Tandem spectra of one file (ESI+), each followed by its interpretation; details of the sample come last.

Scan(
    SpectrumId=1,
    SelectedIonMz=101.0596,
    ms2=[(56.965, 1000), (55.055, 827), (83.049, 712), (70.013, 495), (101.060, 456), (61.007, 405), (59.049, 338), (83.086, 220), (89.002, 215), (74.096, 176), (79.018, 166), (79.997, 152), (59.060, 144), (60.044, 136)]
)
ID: C5H9O2+; most likely C5H8O2 as [M+H]+. No structure assigned. tR 2.0 min.

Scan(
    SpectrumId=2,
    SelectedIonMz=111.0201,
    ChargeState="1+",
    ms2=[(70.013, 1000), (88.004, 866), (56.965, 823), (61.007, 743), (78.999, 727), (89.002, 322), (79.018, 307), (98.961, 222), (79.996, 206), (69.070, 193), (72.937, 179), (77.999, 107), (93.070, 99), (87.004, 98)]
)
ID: No confident match or formula. tR 2.0 min.

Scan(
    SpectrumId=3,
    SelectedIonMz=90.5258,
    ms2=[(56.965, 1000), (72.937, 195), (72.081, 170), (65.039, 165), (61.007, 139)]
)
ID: Not annotated. tR 2.0 min.

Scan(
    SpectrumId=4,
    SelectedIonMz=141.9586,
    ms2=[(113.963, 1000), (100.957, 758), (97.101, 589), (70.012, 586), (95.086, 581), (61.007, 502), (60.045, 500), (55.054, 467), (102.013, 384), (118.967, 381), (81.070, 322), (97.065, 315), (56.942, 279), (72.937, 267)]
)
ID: Probably not a sample metabolite as such: iron adduct ion, FeC3H4NO2+. tR 2.0 min.

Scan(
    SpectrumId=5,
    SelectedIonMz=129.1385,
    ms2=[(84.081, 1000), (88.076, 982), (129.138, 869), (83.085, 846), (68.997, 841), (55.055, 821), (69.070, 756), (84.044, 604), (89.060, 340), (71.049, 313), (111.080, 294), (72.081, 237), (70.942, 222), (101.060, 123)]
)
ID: C7H17N2+; most likely C7H16N2 as [M+H]+. No structure assigned. tR 2.0 min.

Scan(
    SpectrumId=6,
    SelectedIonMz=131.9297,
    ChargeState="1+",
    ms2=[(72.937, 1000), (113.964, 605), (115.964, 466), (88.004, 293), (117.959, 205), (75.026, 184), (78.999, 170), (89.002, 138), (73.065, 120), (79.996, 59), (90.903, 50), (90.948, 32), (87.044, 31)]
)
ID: Likely inorganic or metal-containing ion. tR 2.0 min.

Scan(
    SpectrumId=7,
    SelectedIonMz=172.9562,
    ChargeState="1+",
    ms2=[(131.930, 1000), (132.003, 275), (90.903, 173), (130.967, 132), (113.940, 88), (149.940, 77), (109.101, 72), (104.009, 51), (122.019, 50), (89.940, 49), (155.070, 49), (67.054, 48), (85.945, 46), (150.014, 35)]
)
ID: Likely inorganic or metal-containing ion. tR 2.0 min.

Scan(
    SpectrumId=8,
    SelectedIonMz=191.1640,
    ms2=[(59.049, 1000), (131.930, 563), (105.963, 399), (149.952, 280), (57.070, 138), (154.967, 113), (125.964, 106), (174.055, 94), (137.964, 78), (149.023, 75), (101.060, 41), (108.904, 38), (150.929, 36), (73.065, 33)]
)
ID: C10H23O3+; most likely C10H22O3 as [M+H]+. No structure assigned. Some main peaks are unassigned, so the spectrum may be mixed. tR 2.0 min.

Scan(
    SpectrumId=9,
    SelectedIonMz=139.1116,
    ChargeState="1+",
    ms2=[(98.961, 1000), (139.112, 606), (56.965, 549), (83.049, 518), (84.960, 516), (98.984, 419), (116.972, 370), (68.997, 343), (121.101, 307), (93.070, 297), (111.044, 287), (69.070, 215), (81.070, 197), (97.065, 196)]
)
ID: Composition C9H15O+; not identified further. Some main peaks are unassigned, so the spectrum may be mixed. tR 2.1 min.

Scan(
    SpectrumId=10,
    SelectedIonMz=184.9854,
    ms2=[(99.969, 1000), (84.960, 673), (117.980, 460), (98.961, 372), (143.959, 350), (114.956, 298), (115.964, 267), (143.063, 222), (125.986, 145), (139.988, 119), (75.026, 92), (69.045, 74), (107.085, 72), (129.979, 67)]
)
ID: Likely inorganic or metal-containing ion. tR 2.1 min.

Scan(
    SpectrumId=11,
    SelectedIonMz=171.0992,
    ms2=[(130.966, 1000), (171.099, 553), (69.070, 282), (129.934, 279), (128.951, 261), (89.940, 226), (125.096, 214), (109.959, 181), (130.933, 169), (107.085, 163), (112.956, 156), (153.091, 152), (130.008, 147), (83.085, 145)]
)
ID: Composition C7H16NaO3+; not identified further. Another ion of the same compound would help confirm this. Some main peaks are unassigned, so the spectrum may be mixed. tR 2.1 min.

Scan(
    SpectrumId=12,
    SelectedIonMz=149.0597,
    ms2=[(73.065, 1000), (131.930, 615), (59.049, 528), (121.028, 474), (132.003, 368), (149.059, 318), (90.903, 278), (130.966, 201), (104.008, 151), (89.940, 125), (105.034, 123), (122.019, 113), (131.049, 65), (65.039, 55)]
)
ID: Composition C9H9O2+; not identified further. tR 2.1 min.

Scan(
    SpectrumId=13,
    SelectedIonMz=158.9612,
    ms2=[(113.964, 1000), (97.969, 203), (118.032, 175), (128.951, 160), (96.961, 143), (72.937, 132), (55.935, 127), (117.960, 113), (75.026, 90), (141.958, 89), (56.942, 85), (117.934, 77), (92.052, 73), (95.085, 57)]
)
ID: Likely inorganic or metal-containing ion. tR 2.1 min.

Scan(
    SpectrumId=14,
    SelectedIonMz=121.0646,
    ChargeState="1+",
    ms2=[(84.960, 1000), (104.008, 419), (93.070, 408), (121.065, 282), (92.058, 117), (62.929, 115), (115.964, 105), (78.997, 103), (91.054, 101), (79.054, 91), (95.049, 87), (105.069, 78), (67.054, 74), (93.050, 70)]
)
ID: Composition C8H9O+; not identified further. A better scan would help confirm this. Some main peaks are unassigned, so the spectrum may be mixed. tR 2.1 min.

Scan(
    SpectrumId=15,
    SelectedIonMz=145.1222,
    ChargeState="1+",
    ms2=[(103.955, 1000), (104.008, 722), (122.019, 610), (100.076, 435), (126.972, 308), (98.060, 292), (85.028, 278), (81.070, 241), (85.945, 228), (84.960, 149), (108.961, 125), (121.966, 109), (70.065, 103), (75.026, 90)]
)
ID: Low-mass fragments fit 100.076 C5H10NO+, 70.065 C4H8N+. tR 2.1 min.

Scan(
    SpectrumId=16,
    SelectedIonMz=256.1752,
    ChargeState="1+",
    ms2=[(89.060, 1000, "C4H9O2+ (piece *CCOCCO)"), (133.086, 706, "C6H13O3+ (piece *CCOCCOCCO)"), (239.149, 130, "C10H23O6+ (loss of NH3)"), (119.049, 69, "C8H7O+"), (151.096, 68, "C6H15O4+ (piece *OCCOCCOCCO)"), (145.020, 59), (116.837, 57), (146.943, 54), (55.939, 52), (60.898, 46), (56.075, 44)]
)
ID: [M+NH4]+ of C10H22O6, probably pentaethylene glycol, OCCOCCOCCOCCOCCO. tR 2.1 min.
Candidates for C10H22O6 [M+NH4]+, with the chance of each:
  pentaethylene glycol, OCCOCCOCCOCCOCCO (0.88)
  other (0.12)

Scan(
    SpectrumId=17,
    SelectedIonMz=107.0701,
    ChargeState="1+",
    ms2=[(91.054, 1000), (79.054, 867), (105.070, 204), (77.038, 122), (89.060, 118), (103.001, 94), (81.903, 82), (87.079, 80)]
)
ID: Composition C4H11O3+; not identified further. Some main peaks are unassigned, so the spectrum may be mixed. tR 2.1 min.

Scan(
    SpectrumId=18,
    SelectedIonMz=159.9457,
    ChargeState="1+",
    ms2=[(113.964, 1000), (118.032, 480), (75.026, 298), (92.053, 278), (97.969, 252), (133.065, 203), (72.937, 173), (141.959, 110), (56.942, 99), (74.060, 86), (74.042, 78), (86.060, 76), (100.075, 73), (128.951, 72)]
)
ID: Likely inorganic or metal-containing ion. tR 2.2 min.

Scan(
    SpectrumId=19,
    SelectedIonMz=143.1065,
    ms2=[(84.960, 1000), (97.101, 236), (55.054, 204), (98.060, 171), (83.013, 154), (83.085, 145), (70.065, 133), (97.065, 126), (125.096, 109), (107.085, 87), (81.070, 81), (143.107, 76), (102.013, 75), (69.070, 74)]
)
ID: Precursor loses H2O to 125.096, CH2O2 to 97.101, C2H6O to 97.065, C2H4O2 to 83.085. Low-mass fragments fit 125.096 C8H13O+, 98.060 C5H8NO+, 97.101 C7H13+, 97.065 C6H9O+, 83.085 C6H11+, 81.070 C6H9+, 70.065 C4H8N+, 69.070 C5H9+, 55.054 C4H7+. tR 2.2 min.

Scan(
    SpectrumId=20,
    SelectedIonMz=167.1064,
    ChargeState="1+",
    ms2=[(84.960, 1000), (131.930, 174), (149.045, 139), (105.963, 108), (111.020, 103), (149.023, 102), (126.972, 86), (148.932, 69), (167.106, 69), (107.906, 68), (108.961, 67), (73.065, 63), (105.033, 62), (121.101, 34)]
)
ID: Best ion formula, uncertain: C10H15O2+. Some main peaks are unassigned, so the spectrum may be mixed. tR 2.2 min.

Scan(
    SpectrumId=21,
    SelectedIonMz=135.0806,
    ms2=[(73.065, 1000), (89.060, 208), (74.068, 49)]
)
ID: Composition C9H11O+; not identified further. tR 2.2 min.

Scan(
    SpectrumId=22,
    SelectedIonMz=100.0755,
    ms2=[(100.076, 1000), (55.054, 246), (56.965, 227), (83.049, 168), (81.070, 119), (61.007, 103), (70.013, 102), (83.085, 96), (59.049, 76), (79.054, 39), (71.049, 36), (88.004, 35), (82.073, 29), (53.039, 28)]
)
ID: Composition C5H10NO+; not identified further. tR 2.2 min.

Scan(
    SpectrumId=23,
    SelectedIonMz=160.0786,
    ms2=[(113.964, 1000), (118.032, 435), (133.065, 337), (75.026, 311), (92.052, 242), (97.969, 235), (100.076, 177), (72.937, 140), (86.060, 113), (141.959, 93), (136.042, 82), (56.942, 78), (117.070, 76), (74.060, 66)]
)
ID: Precursor loses C3H6 to 118.032. Low-mass fragments fit 100.076 C5H10NO+, 86.060 C4H8NO+, 74.060 C3H8NO+. tR 2.2 min.

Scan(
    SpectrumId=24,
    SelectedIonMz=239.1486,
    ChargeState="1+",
    ms2=[(105.033, 1000, "C7H5O+"), (89.060, 816, "C4H9O2+"), (163.075, 727), (59.049, 284, "C3H7O+"), (133.086, 259, "C6H13O3+"), (119.085, 69, "C9H11+"), (91.054, 60, "C7H7+"), (81.116, 52), (226.872, 51), (141.857, 50), (91.001, 48, "C2H3O4+")]
)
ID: Tentatively pentaethylene glycol, OCCOCCOCCOCCOCCO (C10H22O6, [M+H]+). tR 2.3 min.
Candidates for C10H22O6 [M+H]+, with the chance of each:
  pentaethylene glycol, OCCOCCOCCOCCOCCO (0.52)
  other (0.48)

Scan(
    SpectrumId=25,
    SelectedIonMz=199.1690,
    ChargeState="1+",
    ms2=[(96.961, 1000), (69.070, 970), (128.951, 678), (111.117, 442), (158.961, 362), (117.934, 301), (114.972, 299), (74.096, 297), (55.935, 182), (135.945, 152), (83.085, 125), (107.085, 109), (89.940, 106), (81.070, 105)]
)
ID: C12H23O2+; most likely C12H22O2 as [M+H]+. No structure assigned. Some main peaks are unassigned, so the spectrum may be mixed. tR 2.3 min.

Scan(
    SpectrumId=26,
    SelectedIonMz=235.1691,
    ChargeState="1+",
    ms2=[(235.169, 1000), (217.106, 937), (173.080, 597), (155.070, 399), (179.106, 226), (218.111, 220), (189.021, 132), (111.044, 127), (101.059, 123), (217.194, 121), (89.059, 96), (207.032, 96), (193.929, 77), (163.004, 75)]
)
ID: Best ion formula, uncertain: C15H23O2+. This spectrum alone may not be enough to confirm it. Some main peaks are unassigned, so the spectrum may be mixed. tR 2.3 min.

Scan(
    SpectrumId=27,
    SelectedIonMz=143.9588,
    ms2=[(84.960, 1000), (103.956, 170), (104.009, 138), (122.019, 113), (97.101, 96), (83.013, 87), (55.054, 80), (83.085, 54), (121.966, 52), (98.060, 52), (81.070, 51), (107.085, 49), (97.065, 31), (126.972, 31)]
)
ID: Unknown. tR 2.3 min.

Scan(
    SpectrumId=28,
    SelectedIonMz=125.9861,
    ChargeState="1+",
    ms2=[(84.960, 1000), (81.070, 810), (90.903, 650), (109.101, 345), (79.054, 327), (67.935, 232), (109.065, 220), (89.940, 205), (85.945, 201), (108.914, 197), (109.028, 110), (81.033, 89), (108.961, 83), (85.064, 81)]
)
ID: Unassigned. tR 2.3 min.

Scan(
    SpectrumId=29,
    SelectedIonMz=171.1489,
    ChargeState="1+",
    ms2=[(171.149, 1000, "C9H19N2O+ (precursor)"), (89.071, 509, "C3H9N2O+ (loss of C6H10)"), (130.966, 494), (72.044, 428, "C3H6NO+ (loss of C6H13N)"), (69.070, 125, "C5H9+"), (89.939, 118), (129.934, 113), (107.085, 110, "C8H11+ (loss of CH8N2O)"), (83.085, 104, "C6H11+ (loss of C3H8N2O)"), (125.096, 87, "C8H13O+ (loss of CH6N2)"), (135.926, 82), (135.117, 79), (112.956, 73), (55.054, 73, "C4H7+")]
)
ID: Tentatively 3-Cyclohexyl-1,1-dimethylurea, CN(C)C(=O)NC1CCCCC1 or a related isomer (C9H18N2O, [M+H]+). tR 2.3 min.
Candidates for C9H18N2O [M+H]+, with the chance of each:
  3-Cyclohexyl-1,1-dimethylurea, CN(C)C(=O)NC1CCCCC1 (0.41)
  other (0.59)

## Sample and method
Organisms in the study include: Aspergillaceae sp., Meruliaceae sp.
Instrument: Q Exactive Plus
Material: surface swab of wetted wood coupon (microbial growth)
Method: reverse phase LC-MS/MS, Q Exactive Plus
Extract: ethanol swab extract
Data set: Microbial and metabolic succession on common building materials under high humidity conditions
